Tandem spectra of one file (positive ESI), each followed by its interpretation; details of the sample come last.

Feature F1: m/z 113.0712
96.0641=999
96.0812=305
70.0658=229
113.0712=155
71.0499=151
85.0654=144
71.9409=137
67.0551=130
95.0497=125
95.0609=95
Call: Tentative composition C5H9N2O+. A better scan would help confirm this. Retention 1.7 min.

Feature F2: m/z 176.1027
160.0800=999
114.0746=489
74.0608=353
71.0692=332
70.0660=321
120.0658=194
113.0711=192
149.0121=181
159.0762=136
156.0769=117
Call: Ion C6H14N3O3+, likely [M+H]+ of C6H13N3O3; structure open. Some main peaks are unassigned, so the spectrum may be mixed. Retention 1.9 min.

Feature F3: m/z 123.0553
123.0554=999 precursor
81.0454=628 C4H5N2+ (loss of C2H2O)
95.0608=378 C5H7N2+ (loss of CO)
99.0556=81
90.9482=26
108.9585=25
79.0548=19
72.9378=17
Call: [M+H-H2O]+ of C6H8N2O2, probably imidazole propionate, O=C(O)CCc1c[nH]cn1. Class: Azoles. Retention 2.0 min.
Chance of each structure for C6H8N2O2 [M+H-H2O]+: imidazole propionate, O=C(O)CCc1c[nH]cn1: 81%; not listed: 19%

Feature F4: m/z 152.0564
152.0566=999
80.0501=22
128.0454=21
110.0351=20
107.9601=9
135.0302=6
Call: Ion formula C5H6N5O+; adduct and structure open. Retention 2.0 min.

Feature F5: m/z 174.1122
114.0552=999 C5H8NO2+ (loss of C3H8O)
117.0742=301
116.0708=179 C5H10NO2+ (loss of C3H6O)
70.0659=148 C4H8N+ (loss of C4H8O3)
71.0692=53
128.0706=45 C6H10NO2+ (loss of C2H6O)
98.0605=26
128.0903=24
Call: [M+H]+ of C8H15NO3; best candidate, uncertain: CC(=O)CC(C)NC(C)C(=O)O. Retention 2.0 min.
Chance of each structure for C8H15NO3 [M+H]+: CC(=O)CC(C)NC(C)C(=O)O: 69%; not listed: 31%

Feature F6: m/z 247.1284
72.0815=999 C4H10N+ (loss of C6H9NO5)
148.0603=298 C5H10NO4+ (loss of C5H9NO)
247.1284=145 precursor
55.0552=63 C4H7+ (loss of C6H12N2O5)
130.0499=59 C5H8NO3+ (loss of C5H11NO2)
84.0450=39
102.0553=28
115.0504=27
84.0814=23
Call: [M+H]+ of C10H18N2O5; probably Val-Glu, CC(C)C(N)C(=O)NC(CCC(=O)O)C(=O)O or a near isomer. Class: Carboxylic acids and derivatives. Retention 2.1 min.
Chance of each structure for C10H18N2O5 [M+H]+: Val-Glu, CC(C)C(N)C(=O)NC(CCC(=O)O)C(=O)O: 83%; not listed: 17%

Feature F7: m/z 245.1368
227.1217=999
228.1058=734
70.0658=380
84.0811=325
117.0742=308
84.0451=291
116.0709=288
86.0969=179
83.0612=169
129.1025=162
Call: Low-mass fragments fit 129.1025 C6H13N2O+, 86.0969 C5H12N+, 84.0811 C5H10N+. Possible markers: 86.0969 (leucine or isoleucine immonium), 84.0811 (lysine or pipecolate immonium). No formula scored well. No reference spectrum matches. Retention 2.2 min.

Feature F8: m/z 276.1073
84.0814=999 C5H10N+ (loss of C6H8O7)
128.0705=371 C6H10NO2+ (loss of C5H8O5)
276.1075=260 precursor
259.1289=142
188.0912=126
152.0710=119 C8H10NO2+ (loss of C3H8O5)
129.1027=100
130.0861=80 C6H12NO2+ (loss of C5H6O5)
138.0551=79 C7H8NO2+ (loss of C4H10O5)
144.0647=63
Call: Tentative composition C11H18NO7+. Retention 2.2 min.
Chance of each structure for C11H17NO7 [M+H]+: 6-acetyloxy-2-(acetyloxymethyl)-5-amino-4-oxohexanoic acid, CC(=O)OCC(N)C(=O)CC(COC(C)=O)C(=O)O: 7%; 2-(2-acetamido-4-acetyloxybutyl)propanedioic acid, CC(=O)NC(CCOC(C)=O)CC(C(=O)O)C(=O)O: 7%; O=C(CN1CCCC1C(=O)O)C(O)C(=O)C(O)CO (in silico): 3%; not listed: 83%

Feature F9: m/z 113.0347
113.0348=999 precursor
70.0295=209 C3H4NO+ (loss of HNCO)
96.0084=131 C4H2NO2+ (loss of NH3)
95.0245=18 C4H3N2O+ (loss of H2O)
71.9409=12
67.0550=11
71.0499=10
71.9299=8
95.0496=8
96.0813=7
Call: [M+H]+ of C4H4N2O2, probably Uracil, O=c1cc[nH]c(=O)[nH]1. Class: Diazines. Retention 2.4 min.
Chance of each structure for C4H4N2O2 [M+H]+: Uracil, O=c1cc[nH]c(=O)[nH]1: 80%; not listed: 20%

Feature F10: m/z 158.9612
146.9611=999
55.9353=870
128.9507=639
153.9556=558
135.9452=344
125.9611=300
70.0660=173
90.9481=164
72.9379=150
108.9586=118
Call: Likely inorganic or metal-containing ion. Retention 2.4 min.

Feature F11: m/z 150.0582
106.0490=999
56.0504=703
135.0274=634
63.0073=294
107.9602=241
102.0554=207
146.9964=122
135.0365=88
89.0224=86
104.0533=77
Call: Ion formula C5H12NO2S+; adduct and structure open. Some main peaks are unassigned, so the spectrum may be mixed. Retention 2.4 min.

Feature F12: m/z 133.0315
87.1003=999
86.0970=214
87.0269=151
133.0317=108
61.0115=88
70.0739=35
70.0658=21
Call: Losses from the precursor: CH2O2 to 87.0269. No formula scored well. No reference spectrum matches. Retention 2.4 min.

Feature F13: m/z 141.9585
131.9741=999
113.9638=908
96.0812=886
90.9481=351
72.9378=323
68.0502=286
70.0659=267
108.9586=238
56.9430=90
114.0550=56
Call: Likely inorganic or metal-containing ion. Retention 2.4 min.

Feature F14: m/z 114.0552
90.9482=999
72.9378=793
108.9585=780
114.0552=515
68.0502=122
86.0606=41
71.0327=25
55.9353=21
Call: Tentative composition C5H8NO2+. A better scan would help confirm this. Some main peaks are unassigned, so the spectrum may be mixed. Retention 2.4 min.

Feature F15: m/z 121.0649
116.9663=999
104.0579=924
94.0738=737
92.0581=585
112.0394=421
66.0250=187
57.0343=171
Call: Ion formula C8H9O+; adduct and structure open. A better scan would help confirm this. Some main peaks are unassigned, so the spectrum may be mixed. Retention 2.4 min.

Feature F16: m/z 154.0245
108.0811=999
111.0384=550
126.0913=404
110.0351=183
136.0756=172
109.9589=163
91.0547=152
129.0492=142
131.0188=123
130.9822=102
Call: Tentative composition C5H4N3O3+. The call may need more than this one scan. Retention 2.5 min.

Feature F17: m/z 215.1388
116.0707=999 C5H10NO2+ (loss of C5H9NO)
72.0815=547 C4H10N+ (loss of C6H9NO3)
215.1387=192 precursor
70.0659=145 C4H8N+ (loss of C6H11NO3)
55.0551=34
Call: [M+H]+ of C10H18N2O3; probably Valylproline, CC(C)C(N)C(=O)N1CCCC1C(=O)O or a near isomer. Retention 2.5 min.
Chance of each structure for C10H18N2O3 [M+H]+: Valylproline, CC(C)C(N)C(=O)N1CCCC1C(=O)O: 77%; not listed: 23%

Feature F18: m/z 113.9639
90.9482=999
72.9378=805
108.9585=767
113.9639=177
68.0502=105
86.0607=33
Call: Probably not a sample metabolite as such: iron adduct ion, FeC2H4NO+. Retention 2.5 min.

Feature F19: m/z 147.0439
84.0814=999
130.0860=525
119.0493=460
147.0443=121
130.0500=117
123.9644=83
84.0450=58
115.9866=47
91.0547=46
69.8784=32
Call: Losses from the precursor: CO to 119.0493. Low-mass fragments fit 84.0814 C5H10N+, 84.0450 C4H6NO+. Possible markers: 84.0814 (lysine or pipecolate immonium). No formula scored well. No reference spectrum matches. Retention 2.5 min.

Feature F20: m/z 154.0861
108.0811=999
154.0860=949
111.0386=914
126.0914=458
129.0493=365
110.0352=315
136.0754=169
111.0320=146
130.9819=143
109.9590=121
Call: Ion formula C8H12NO2+; adduct and structure open. Retention 2.5 min.

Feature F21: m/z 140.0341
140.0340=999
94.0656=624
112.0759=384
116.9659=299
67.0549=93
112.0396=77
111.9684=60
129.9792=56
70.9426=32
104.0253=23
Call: Tentative composition C6H6NO3+. The call may need more than this one scan. Retention 2.6 min.

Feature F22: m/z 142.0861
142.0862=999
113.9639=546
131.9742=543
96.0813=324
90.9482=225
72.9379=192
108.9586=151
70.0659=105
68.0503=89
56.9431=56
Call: Tentative composition C7H12NO2+. Some main peaks are unassigned, so the spectrum may be mixed. Retention 2.6 min.

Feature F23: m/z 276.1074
138.0547=999 C7H8NO2+ (loss of C4H10O5)
126.0549=290 C6H8NO2+ (loss of C5H10O5)
144.0654=209 C6H10NO3+ (loss of C5H8O4)
186.0760=118 C8H12NO4+ (loss of C3H6O3)
98.0604=115 C5H8NO+ (loss of C6H10O6)
168.0650=114 C8H10NO3+ (loss of C3H8O4)
96.0447=110 C5H6NO+ (loss of C6H12O6)
276.1072=69 precursor
84.0450=67 C4H6NO+ (loss of C7H12O6)
114.8370=46
Call: [M+H-H2O]+ of C11H19NO8; probably N-Acetylmuramic Acid, CC(=O)NC1C(O)OC(CO)C(O)C1OC(C)C(=O)O or a near isomer. Class: Organooxygen compounds. Retention 2.6 min.
Chance of each structure: N-Acetylmuramic Acid, CC(=O)NC1C(O)OC(CO)C(O)C1OC(C)C(=O)O as [M+H-H2O]+: 46%; CC(O)=NC1C2OCC(O2)C(O)C1OC(C)C(=O)O as [M+H]+: 13%; not listed: 41%

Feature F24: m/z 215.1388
116.0708=999 C5H10NO2+ (loss of C5H9NO)
72.0815=542 C4H10N+ (loss of C6H9NO3)
215.1390=188 precursor
70.0659=131 C4H8N+ (loss of C6H11NO3)
55.0551=31
Call: [M+H]+ of C10H18N2O3; probably Valylproline, CC(C)C(N)C(=O)N1CCCC1C(=O)O or a near isomer. Class: Carboxylic acids and derivatives. Retention 2.7 min.
Chance of each structure for C10H18N2O3 [M+H]+: Valylproline, CC(C)C(N)C(=O)N1CCCC1C(=O)O: 77%; not listed: 23%

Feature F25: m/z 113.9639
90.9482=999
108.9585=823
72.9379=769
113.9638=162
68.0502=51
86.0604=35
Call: Probably not a sample metabolite as such: iron adduct ion, FeC2H4NO+. Retention 2.7 min.

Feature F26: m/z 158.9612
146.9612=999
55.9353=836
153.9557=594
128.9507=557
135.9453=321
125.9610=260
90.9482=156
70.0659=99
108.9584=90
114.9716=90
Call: Likely inorganic or metal-containing ion. Retention 2.7 min.

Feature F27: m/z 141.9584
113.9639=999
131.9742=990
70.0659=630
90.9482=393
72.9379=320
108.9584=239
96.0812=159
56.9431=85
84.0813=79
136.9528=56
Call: Likely inorganic or metal-containing ion. Retention 2.8 min.

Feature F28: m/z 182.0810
136.0755=999 C8H10NO+ tyrosine immonium
165.0544=422 C9H9O3+ (loss of NH3)
123.0442=343 C7H7O2+ (loss of C2H5NO)
119.0494=184 C8H7O+ (loss of CH5NO2)
90.9483=119
131.9738=98
91.0548=98 C7H7+ benzyl/tropylium
147.0442=83 C9H7O2+ (loss of H2O + NH3)
108.9585=58
137.0107=57
Call: [M+H]+ of C9H11NO3, probably Tyrosine, NC(Cc1ccc(O)cc1)C(=O)O. Class: Carboxylic acids and derivatives. Retention 2.8 min.
Chance of each structure for C9H11NO3 [M+H]+: Tyrosine, NC(Cc1ccc(O)cc1)C(=O)O: 89%; not listed: 11%

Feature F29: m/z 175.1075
72.0815=999 C4H10N+ (loss of C3H5NO3)
129.1022=719 C6H13N2O+ (loss of CH2O2)
118.0864=718 C5H12NO2+ (loss of C2H3NO)
70.0660=73 C4H8N+ (loss of C3H7NO3)
175.1073=46 precursor
151.9376=37
92.0136=37
116.0703=37
60.0563=30
151.0177=30
Call: [M+H]+ of C7H14N2O3; probably Gly-Val, CC(C)C(NC(=O)CN)C(=O)O or a near isomer. Class: Carboxylic acids and derivatives. Retention 2.9 min.
Chance of each structure for C7H14N2O3 [M+H]+: Gly-Val, CC(C)C(NC(=O)CN)C(=O)O: 81%; not listed: 19%

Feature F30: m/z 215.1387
116.0708=999 C5H10NO2+ (loss of C5H9NO)
72.0815=590 C4H10N+ (loss of C6H9NO3)
215.1391=198 precursor
70.0659=173 C4H8N+ (loss of C6H11NO3)
55.0551=38
95.0859=20
Call: [M+H]+ of C10H18N2O3; probably Valylproline, CC(C)C(N)C(=O)N1CCCC1C(=O)O or a near isomer. Class: Carboxylic acids and derivatives. Retention 2.9 min.
Chance of each structure for C10H18N2O3 [M+H]+: Valylproline, CC(C)C(N)C(=O)N1CCCC1C(=O)O: 77%; not listed: 23%

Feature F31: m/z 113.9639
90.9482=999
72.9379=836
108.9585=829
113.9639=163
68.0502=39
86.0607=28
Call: Probably not a sample metabolite as such: iron adduct ion, FeC2H4NO+. Retention 2.9 min.

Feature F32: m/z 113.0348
113.0348=999 precursor
70.0295=212 C3H4NO+ (loss of HNCO)
96.0084=143 C4H2NO2+ (loss of NH3)
71.0499=24
67.0551=21
71.9409=19
71.9299=16
85.0654=16
95.0244=16 C4H3N2O+ (loss of H2O)
96.0812=15
Call: [M+H]+ of C4H4N2O2; best candidate, uncertain: Uracil, O=c1cc[nH]c(=O)[nH]1. Retention 2.9 min.
Chance of each structure for C4H4N2O2 [M+H]+: Uracil, O=c1cc[nH]c(=O)[nH]1: 62%; not listed: 38%

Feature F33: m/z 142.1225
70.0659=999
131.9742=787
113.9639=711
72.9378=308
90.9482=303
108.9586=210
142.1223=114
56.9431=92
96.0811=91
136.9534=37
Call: Ion formula C8H16NO+; adduct and structure open. Some main peaks are unassigned, so the spectrum may be mixed. Retention 2.9 min.

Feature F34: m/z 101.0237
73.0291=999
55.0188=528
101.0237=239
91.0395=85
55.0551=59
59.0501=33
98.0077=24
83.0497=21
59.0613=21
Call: Losses from the precursor: CO to 73.0291, CH2O2 to 55.0188. No formula scored well. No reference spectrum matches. Retention 2.9 min.

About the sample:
MS platform: Q Exactive
Study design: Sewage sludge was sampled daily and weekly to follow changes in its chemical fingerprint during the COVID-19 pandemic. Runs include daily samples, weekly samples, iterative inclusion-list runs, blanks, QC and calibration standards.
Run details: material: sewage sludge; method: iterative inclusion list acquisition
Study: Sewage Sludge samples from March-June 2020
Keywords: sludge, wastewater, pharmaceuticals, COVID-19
